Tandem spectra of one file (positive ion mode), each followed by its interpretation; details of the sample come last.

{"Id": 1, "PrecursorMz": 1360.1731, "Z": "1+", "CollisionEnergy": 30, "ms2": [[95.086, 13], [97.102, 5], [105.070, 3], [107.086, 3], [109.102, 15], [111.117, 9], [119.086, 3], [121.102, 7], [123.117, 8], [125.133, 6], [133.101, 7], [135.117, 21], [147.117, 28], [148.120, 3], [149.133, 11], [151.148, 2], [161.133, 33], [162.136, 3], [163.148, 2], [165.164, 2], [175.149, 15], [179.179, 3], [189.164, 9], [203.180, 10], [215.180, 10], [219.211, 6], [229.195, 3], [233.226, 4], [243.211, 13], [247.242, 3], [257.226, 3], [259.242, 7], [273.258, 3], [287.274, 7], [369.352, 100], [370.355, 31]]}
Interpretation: By mass alone: 161.133 C12H17+, 149.133 C11H17+, 147.117 C11H15+, 135.117 C10H15+, 133.101 C10H13+, 125.133 C9H17+, 123.117 C9H15+, 121.102 C9H13+, 111.117 C8H15+, 109.102 C8H13+, 97.102 C7H13+, 95.086 C7H11+. tR 1678 s.

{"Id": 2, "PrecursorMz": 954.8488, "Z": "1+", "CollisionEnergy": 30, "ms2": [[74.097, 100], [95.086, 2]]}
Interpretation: Ion formula probably C61H112NO6+. tR 1686 s.

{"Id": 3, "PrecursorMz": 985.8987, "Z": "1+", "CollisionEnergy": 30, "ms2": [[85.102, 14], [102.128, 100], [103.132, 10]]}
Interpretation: Ion formula probably C63H118NO6+. What was isolated is the M+1 isotope of that ion. tR 1692 s.

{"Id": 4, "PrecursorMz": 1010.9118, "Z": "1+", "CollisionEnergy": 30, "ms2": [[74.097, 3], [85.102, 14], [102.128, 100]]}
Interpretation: Ion formula probably C65H120NO6+. The call may need more than this one scan. tR 1694 s.
Peaks:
  85.102: C6H13+

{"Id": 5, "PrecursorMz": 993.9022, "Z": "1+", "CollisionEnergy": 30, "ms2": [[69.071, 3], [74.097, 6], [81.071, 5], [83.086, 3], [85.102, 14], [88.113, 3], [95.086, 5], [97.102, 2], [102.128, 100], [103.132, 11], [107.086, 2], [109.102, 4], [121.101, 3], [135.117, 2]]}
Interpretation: By mass alone: 102.128 C6H16N+, 95.086 C7H11+, 85.102 C6H13+, 74.097 C4H12N+. tR 1705 s.

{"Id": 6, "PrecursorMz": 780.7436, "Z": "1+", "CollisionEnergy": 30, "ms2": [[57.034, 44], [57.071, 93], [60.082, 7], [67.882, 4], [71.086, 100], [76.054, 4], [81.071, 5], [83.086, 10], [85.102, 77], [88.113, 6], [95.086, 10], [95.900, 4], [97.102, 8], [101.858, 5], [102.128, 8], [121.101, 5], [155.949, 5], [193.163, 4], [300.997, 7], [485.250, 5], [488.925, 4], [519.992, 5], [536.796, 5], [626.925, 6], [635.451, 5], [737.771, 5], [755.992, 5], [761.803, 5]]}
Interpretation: Ion C49H98NO5+, likely [M+NH4]+ of C49H94O5; structure open. Likely class: Glycerolipids. tR 1706 s.
Peaks:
  57.034: C3H5O+
  57.071: C4H9+
  71.086: C5H11+
  81.071: C6H9+
  83.086: C6H11+
  85.102: C6H13+
  95.086: C7H11+
  97.102: C7H13+
  121.101: C9H13+

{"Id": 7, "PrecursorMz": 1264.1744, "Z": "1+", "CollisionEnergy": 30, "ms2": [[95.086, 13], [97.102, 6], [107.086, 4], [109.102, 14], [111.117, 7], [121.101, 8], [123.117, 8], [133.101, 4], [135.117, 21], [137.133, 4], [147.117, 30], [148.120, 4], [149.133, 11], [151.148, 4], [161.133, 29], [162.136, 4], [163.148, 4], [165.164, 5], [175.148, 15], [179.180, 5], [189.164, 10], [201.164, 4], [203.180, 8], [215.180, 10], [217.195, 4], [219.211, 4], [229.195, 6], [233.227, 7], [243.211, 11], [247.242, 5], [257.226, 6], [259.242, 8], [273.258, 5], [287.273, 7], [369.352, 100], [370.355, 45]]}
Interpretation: By mass alone: 161.133 C12H17+, 149.133 C11H17+, 147.117 C11H15+, 135.117 C10H15+, 123.117 C9H15+, 121.101 C9H13+, 111.117 C8H15+, 109.102 C8H13+, 97.102 C7H13+, 95.086 C7H11+. tR 1710 s.

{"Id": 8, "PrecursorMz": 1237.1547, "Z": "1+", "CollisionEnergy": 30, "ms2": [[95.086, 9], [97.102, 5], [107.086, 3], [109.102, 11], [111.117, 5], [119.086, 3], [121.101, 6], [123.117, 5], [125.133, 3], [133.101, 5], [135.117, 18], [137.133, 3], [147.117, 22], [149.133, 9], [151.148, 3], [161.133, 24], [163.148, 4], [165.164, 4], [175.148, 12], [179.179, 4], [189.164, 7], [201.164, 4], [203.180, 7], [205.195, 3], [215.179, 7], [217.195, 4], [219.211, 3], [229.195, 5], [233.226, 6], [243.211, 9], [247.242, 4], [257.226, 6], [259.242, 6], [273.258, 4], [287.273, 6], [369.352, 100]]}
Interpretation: By mass alone: 161.133 C12H17+, 149.133 C11H17+, 147.117 C11H15+, 135.117 C10H15+, 123.117 C9H15+, 121.101 C9H13+, 111.117 C8H15+, 109.102 C8H13+, 95.086 C7H11+. tR 1712 s.

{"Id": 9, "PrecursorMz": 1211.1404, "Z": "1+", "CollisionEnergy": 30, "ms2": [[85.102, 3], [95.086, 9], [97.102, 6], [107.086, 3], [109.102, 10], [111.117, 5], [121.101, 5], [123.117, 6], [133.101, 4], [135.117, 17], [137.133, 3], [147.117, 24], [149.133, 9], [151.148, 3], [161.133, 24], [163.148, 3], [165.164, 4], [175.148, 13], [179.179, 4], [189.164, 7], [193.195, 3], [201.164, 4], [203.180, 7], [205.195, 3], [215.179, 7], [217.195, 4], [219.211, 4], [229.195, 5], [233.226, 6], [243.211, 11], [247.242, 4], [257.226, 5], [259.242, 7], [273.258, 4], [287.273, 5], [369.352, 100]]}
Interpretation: By mass alone: 161.133 C12H17+, 149.133 C11H17+, 147.117 C11H15+, 135.117 C10H15+, 123.117 C9H15+, 121.101 C9H13+, 109.102 C8H13+, 97.102 C7H13+, 95.086 C7H11+. tR 1712 s.

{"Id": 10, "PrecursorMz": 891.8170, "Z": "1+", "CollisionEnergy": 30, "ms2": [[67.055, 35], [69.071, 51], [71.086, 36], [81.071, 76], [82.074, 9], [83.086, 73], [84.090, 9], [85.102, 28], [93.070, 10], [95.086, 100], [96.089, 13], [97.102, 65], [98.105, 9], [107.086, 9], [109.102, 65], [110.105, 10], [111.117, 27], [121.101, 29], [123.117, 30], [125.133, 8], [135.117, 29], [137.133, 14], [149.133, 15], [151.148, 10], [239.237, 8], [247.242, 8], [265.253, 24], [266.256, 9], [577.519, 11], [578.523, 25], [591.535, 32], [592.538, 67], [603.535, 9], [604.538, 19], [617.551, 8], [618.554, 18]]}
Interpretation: By mass alone: 151.148 C11H19+, 149.133 C11H17+, 137.133 C10H17+, 135.117 C10H15+, 125.133 C9H17+, 123.117 C9H15+, 121.101 C9H13+, 111.117 C8H15+, 109.102 C8H13+, 107.086 C8H11+, 97.102 C7H13+, 95.086 C7H11+, 93.070 C7H9+, 85.102 C6H13+, 83.086 C6H11+, 81.071 C6H9+, 71.086 C5H11+, 69.071 C5H9+. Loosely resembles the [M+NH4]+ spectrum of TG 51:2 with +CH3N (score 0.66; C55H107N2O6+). tR 1715 s.

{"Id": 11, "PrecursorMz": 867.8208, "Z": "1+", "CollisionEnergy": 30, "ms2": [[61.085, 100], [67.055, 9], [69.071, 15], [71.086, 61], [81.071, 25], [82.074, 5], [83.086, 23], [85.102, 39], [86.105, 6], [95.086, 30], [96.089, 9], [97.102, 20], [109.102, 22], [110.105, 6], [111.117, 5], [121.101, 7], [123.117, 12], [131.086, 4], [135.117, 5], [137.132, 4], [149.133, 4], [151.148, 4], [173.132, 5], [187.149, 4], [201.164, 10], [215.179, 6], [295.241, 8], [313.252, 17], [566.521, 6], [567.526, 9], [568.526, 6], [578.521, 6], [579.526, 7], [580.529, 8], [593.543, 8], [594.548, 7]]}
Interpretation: By mass alone: 173.132 C13H17+, 135.117 C10H15+, 123.117 C9H15+, 121.101 C9H13+, 111.117 C8H15+, 109.102 C8H13+, 97.102 C7H13+, 95.086 C7H11+, 85.102 C6H13+, 83.086 C6H11+, 81.071 C6H9+, 71.086 C5H11+, 67.055 C5H7+. tR 1716 s.

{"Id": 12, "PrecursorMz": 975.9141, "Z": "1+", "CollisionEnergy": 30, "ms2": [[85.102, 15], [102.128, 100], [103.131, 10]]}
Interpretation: By mass alone: 102.128 C6H16N+, 85.102 C6H13+. tR 1717 s.

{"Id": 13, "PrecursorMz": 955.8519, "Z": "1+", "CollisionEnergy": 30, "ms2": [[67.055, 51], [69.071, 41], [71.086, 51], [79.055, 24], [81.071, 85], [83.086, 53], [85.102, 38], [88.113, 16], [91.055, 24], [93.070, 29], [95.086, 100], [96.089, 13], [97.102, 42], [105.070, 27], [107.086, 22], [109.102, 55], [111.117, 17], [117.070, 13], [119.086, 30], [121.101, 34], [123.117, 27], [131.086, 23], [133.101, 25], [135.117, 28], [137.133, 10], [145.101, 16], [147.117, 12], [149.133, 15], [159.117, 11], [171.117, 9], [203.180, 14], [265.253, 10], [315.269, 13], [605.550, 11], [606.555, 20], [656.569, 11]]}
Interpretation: By mass alone: 171.117 C13H15+, 159.117 C12H15+, 149.133 C11H17+, 147.117 C11H15+, 145.101 C11H13+, 137.133 C10H17+, 135.117 C10H15+, 133.101 C10H13+, 131.086 C10H11+, 123.117 C9H15+, 121.101 C9H13+, 119.086 C9H11+, 117.070 C9H9+, 111.117 C8H15+, 109.102 C8H13+, 107.086 C8H11+, 105.070 C8H9+, 97.102 C7H13+, 95.086 C7H11+, 93.070 C7H9+, 91.055 C7H7+, 88.113 C5H14N+, 85.102 C6H13+, 83.086 C6H11+, 81.071 C6H9+, 79.055 C6H7+. Commonly read as 91.055 (benzyl or tropylium), though other structures fit. tR 1719 s.

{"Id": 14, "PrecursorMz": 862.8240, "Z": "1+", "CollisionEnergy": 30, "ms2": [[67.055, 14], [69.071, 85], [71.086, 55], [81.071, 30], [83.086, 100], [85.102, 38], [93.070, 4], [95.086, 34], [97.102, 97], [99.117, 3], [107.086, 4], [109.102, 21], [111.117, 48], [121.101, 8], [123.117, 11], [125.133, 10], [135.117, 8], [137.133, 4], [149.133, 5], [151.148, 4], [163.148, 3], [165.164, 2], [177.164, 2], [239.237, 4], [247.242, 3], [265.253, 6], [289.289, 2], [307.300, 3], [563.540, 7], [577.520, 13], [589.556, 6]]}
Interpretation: Ion formula probably C55H108NO5+. tR 1733 s.
Peaks:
  67.055: C5H7+
  69.071: C5H9+
  71.086: C5H11+
  81.071: C6H9+
  83.086: C6H11+
  85.102: C6H13+
  95.086: C7H11+
  97.102: C7H13+
  109.102: C8H13+
  111.117: C8H15+
  121.101: C9H13+
  123.117: C9H15+
  125.133: C9H17+
  135.117: C10H15+
  137.133: C10H17+
  149.133: C11H17+
  265.253: C18H33O+
  563.540: C37H71O3+
  577.520: C37H69O4+
  589.556: C39H73O3+

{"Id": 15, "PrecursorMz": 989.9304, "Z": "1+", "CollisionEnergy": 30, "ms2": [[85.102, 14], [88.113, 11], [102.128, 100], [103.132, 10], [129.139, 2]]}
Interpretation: Ion formula probably C63H122NO6+. What was isolated is the M+1 isotope of that ion. tR 1734 s.

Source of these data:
Organism: Homo sapiens
MS platform: Thermo Q Exactive Orbitrap
Strain: MiaPaCa-2
Material: pancreatic cancer cells
Extract: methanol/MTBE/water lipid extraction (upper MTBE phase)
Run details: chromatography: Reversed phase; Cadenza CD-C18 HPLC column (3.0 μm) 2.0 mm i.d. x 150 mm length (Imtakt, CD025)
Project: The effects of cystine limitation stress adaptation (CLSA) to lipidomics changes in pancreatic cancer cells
